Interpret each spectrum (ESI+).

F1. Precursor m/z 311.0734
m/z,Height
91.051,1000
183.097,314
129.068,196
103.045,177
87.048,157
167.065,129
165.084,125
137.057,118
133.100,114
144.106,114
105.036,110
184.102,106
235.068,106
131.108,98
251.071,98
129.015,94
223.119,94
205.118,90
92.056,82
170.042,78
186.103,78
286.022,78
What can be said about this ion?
Best ion formula, uncertain: C14H15O8+. This scan alone may not settle the call. Some main peaks are unassigned, so the spectrum may be mixed. Elutes at 97 s.

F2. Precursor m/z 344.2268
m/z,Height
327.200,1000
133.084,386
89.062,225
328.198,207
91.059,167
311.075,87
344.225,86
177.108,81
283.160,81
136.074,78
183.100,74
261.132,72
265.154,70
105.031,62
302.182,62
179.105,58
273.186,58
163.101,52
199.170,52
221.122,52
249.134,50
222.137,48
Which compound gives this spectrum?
Ion formula C14H34NO8+; adduct and structure open. Likely class: Organooxygen compounds. This scan alone may not settle the call. Elutes at 98 s.
Annotated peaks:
  133.084 = C6H13O3+
  179.105 = C11H15O2+
  183.100 = C10H15O3+
  199.170 = C12H23O2+
  249.134 = C11H21O6+
  327.200 = C14H31O8+
  328.198 = C13H30NO8+
  344.225 = C14H34NO8+ (precursor)

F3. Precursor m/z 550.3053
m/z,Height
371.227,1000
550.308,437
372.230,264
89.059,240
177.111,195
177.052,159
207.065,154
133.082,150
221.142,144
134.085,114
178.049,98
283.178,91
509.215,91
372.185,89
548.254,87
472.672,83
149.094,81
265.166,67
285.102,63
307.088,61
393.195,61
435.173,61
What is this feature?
C22H48NO14+; most likely C22H44O14 as [M+NH4]+. No structure assigned. Likely class: Organooxygen compounds. This scan alone may not settle the call. Elutes at 99 s.
Annotated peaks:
  89.059 = C4H9O2+
  149.094 = C10H13O+
  177.052 = C10H9O3+
  177.111 = C8H17O4+
  178.049 = C9H8NO3+
  207.065 = C11H11O4+
  307.088 = C8H19O12+
  371.227 = C16H35O9+
  372.185 = C14H30NO10+
  435.173 = C15H31O14+
  550.308 = C22H48NO14+ (precursor)
Chance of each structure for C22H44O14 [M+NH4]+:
  OCCOCCOCCOCCOCCOCCOCCOCCOC1OC(CO)C(O)C(O)C1O (in silico), p=16%
  other, p=84%

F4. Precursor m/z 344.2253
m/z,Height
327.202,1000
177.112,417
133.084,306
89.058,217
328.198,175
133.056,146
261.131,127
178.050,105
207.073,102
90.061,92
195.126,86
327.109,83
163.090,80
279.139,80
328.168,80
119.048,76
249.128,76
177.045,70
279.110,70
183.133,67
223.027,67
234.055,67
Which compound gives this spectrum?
[M+NH4]+ of C14H30O8, probably heptaethylene glycol, OCCOCCOCCOCCOCCOCCOCCO. Likely class: Organooxygen compounds. This scan alone may not settle the call. Elutes at 100 s.
Annotated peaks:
  119.048 = C8H7O+
  133.084 = C6H13O3+ from *CCOCCOCCO
  177.112 = C8H17O4+ from *CCOCCOCCOCCO
  327.202 = C14H31O8+
  328.198 = C13H30NO8+
Chance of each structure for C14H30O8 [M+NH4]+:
  heptaethylene glycol, OCCOCCOCCOCCOCCOCCOCCO, p=89%
  other, p=11%

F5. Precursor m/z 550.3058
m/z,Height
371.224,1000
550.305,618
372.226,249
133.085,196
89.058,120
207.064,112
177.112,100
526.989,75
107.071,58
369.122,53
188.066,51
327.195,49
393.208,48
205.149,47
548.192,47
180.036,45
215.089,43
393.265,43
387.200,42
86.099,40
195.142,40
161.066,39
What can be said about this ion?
C22H48NO14+; most likely C22H44O14 as [M+NH4]+. No structure assigned. Likely class: Organooxygen compounds. This scan alone may not settle the call. Elutes at 102 s.
Annotated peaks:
  89.058 = C4H9O2+
  107.071 = C4H11O3+
  133.085 = C6H13O3+
  177.112 = C8H17O4+
  207.064 = C11H11O4+
  215.089 = C10H15O5+
  371.224 = C16H35O9+
  387.200 = C19H31O8+
  550.305 = C22H48NO14+ (precursor)
Chance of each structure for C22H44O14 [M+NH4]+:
  OCCOCCOCCOCCOCCOCCOCCOCCOC1OC(CO)C(O)C(O)C1O (in silico), p=16%
  other, p=84%

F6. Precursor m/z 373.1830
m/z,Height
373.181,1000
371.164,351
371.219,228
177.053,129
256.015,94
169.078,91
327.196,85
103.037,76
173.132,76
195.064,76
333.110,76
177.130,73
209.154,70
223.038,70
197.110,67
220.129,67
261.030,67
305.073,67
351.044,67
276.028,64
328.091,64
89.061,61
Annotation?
Fragments with one fitting formula: 103.037 C4H7O3+, 89.061 C4H9O2+. Often a marker: 89.061 (polyethylene glycol unit); isomers are possible. Elutes at 104 s.

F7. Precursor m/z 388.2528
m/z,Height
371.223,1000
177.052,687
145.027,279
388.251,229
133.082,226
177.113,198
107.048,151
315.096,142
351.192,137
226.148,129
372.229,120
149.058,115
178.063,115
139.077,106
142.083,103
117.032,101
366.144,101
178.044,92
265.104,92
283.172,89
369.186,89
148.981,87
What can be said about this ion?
[M+NH4]+ of C16H34O9, probably Octaethylene glycol, OCCOCCOCCOCCOCCOCCOCCOCCO. This scan alone may not settle the call. Elutes at 107 s.
Annotated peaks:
  107.048 = C7H7O+
  117.032 = C8H5O+
  145.027 = C9H5O2+
  149.058 = C9H9O2+
  177.052 = C10H9O3+
  177.113 = C8H17O4+ from *CCOCCOCCOCCO
  283.172 = C12H27O7+ from *OCCOCCOCCOCCOCCOCCO
  371.223 = C16H35O9+
  388.251 = C16H38NO9+ (precursor)
Chance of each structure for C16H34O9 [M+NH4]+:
  Octaethylene glycol, OCCOCCOCCOCCOCCOCCOCCOCCO, p=85%
  other, p=15%

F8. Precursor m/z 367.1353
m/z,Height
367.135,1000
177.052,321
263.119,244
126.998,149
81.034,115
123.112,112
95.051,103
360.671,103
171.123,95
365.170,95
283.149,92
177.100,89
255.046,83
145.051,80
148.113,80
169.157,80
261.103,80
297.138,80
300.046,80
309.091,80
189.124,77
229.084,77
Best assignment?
Best ion formula, uncertain: C16H24NaO8+. This scan alone may not settle the call. Elutes at 107 s.

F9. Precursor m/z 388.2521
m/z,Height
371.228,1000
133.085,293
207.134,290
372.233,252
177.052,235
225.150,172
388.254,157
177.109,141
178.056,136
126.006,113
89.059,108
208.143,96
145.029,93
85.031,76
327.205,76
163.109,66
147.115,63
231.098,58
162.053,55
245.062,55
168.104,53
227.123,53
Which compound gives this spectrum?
[M+NH4]+ of C16H34O9, probably Octaethylene glycol, OCCOCCOCCOCCOCCOCCOCCOCCO. Likely class: Organooxygen compounds. This scan alone may not settle the call. Elutes at 108 s.
Annotated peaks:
  89.059 = C4H9O2+ from *CCOCCO
  133.085 = C6H13O3+ from *CCOCCOCCO
  145.029 = C9H5O2+
  147.115 = C11H15+
  162.053 = C9H8NO2+
  177.052 = C10H9O3+
  371.228 = C16H35O9+
  388.254 = C16H38NO9+ (precursor)
Chance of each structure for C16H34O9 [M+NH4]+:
  Octaethylene glycol, OCCOCCOCCOCCOCCOCCOCCOCCO, p=85%
  other, p=15%

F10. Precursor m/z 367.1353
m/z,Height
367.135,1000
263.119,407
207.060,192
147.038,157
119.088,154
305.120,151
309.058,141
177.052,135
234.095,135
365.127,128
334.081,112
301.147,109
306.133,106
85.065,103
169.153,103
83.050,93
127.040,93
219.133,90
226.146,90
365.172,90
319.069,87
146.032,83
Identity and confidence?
Best ion formula, uncertain: C16H24NaO8+. This scan alone may not settle the call. Elutes at 108 s.

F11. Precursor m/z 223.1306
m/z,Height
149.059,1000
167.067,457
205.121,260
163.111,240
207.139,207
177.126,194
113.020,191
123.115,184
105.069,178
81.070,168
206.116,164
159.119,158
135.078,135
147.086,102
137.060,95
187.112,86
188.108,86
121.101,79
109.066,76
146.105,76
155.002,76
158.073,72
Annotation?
Ion formula C13H19O3+; adduct and structure open. This scan alone may not settle the call. Elutes at 109 s.
Annotated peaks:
  81.070 = C6H9+
  105.069 = C8H9+
  109.066 = C7H9O+
  121.101 = C9H13+
  123.115 = C9H15+
  137.060 = C8H9O2+
  149.059 = C9H9O2+
  163.111 = C11H15O+
  177.126 = C12H17O+
  187.112 = C13H15O+
  205.121 = C13H17O2+

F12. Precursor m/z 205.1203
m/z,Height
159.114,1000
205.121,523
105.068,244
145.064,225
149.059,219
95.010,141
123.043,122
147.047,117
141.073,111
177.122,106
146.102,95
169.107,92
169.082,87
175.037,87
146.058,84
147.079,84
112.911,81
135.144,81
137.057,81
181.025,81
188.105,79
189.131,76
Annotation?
Ion formula C13H17O2+; adduct and structure open. This scan alone may not settle the call. Elutes at 109 s.

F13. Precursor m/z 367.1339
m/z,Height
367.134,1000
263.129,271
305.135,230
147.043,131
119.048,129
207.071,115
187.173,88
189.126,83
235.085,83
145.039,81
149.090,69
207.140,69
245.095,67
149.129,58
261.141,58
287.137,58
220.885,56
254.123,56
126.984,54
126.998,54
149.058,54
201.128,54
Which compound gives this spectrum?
Best ion formula, uncertain: C16H24NaO8+. This scan alone may not settle the call. Elutes at 109 s.

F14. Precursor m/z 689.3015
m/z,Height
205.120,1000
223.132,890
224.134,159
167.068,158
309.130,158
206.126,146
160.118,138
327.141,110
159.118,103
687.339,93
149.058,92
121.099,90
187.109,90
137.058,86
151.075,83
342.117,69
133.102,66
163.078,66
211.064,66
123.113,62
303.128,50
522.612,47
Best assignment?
Best ion formula, uncertain: C32H49O16+. Elutes at 111 s.
Annotated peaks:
  133.102 = C10H13+
  137.058 = C8H9O2+
  149.058 = C9H9O2+
  151.075 = C9H11O2+
  167.068 = C9H11O3+
  205.120 = C13H17O2+
  223.132 = C13H19O3+
  303.128 = C10H23O10+
  309.130 = C16H21O6+
  327.141 = C16H23O7+

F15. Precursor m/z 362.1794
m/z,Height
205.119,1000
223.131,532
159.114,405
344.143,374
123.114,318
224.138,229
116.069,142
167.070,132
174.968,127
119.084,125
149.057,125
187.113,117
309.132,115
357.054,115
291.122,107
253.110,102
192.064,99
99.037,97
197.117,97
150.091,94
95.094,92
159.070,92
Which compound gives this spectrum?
Ion formula C16H28NO8+; adduct and structure open. This scan alone may not settle the call. Some main peaks are unassigned, so the spectrum may be mixed. Elutes at 111 s.

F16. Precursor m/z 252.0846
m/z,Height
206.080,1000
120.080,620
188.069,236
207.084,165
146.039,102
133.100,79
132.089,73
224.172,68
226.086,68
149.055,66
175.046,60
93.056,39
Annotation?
Tentatively n-carboxyacetyl-d-phenylalanine, O=C(O)CC(=O)NC(Cc1ccccc1)C(=O)O (C12H13NO5, [M+H]+). Likely class: Carboxylic acids and derivatives. Elutes at 113 s.
Annotated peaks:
  120.080 = C8H10N+
  133.100 = C10H13+
  188.069 = C11H10NO2+
  206.080 = C11H12NO3+
Chance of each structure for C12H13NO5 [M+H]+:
  n-carboxyacetyl-d-phenylalanine, O=C(O)CC(=O)NC(Cc1ccccc1)C(=O)O, p=70%
  other, p=30%

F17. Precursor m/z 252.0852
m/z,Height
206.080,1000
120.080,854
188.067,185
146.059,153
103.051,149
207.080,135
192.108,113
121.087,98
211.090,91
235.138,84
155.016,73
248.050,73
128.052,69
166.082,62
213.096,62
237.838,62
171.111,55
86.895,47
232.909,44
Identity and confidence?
Tentatively n-carboxyacetyl-d-phenylalanine, O=C(O)CC(=O)NC(Cc1ccccc1)C(=O)O (C12H13NO5, [M+H]+). Likely class: Carboxylic acids and derivatives. This scan alone may not settle the call. Elutes at 114 s.
Annotated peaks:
  120.080 = C8H10N+
  146.059 = C9H8NO+
  206.080 = C11H12NO3+
Chance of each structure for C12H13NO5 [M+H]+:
  n-carboxyacetyl-d-phenylalanine, O=C(O)CC(=O)NC(Cc1ccccc1)C(=O)O, p=66%
  other, p=34%

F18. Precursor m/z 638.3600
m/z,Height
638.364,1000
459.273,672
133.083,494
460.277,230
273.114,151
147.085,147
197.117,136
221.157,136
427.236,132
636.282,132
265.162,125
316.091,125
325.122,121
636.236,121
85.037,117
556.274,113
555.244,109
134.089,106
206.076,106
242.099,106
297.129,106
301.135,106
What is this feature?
Ion formula C26H56NO16+; adduct and structure open. This scan alone may not settle the call. Elutes at 115 s.

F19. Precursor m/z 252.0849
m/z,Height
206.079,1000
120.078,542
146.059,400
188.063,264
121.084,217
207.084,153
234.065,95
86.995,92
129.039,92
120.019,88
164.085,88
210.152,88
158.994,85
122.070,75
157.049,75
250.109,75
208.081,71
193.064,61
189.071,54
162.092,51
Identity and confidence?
C12H14NO5+; most likely C12H13NO5 as [M+H]+. No structure assigned. This scan alone may not settle the call. Elutes at 116 s.
Annotated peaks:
  146.059 = C9H8NO+
  157.049 = C7H9O4+
  162.092 = C10H12NO+
  206.079 = C11H12NO3+

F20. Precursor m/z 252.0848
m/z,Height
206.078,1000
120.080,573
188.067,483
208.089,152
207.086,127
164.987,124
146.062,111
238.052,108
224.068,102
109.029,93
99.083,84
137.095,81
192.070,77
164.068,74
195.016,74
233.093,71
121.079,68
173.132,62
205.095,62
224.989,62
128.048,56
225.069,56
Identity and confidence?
Ion formula C12H14NO5+; adduct and structure open. This scan alone may not settle the call. Elutes at 117 s.

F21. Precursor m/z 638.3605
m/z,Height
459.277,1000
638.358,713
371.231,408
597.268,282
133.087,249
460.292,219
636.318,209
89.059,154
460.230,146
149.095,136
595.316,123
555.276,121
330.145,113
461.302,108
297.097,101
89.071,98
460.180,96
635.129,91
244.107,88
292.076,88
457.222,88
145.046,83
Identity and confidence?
Ion formula C26H56NO16+; adduct and structure open. Likely class: Organooxygen compounds. This scan alone may not settle the call. Elutes at 118 s.
Annotated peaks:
  89.059 = C4H9O2+
  149.095 = C10H13O+
  297.097 = C14H17O7+
  459.277 = C20H43O11+
  460.292 = C23H42NO8+
  595.316 = C24H51O16+
  638.358 = C26H56NO16+ (precursor)

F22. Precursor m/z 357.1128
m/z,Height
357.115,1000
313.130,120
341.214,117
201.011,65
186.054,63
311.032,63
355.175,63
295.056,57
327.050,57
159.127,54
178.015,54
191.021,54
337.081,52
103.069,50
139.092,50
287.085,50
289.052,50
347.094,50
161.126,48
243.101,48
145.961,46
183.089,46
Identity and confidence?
Ion formula C14H22NaO9+; adduct and structure open. Another ion of the same compound would help confirm this. Elutes at 118 s.

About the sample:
Organism or sample type: Citrus sinensis
MS platform: maXis 4G
Sample metadata: extract: ethanol (100%); material: leaf
Study: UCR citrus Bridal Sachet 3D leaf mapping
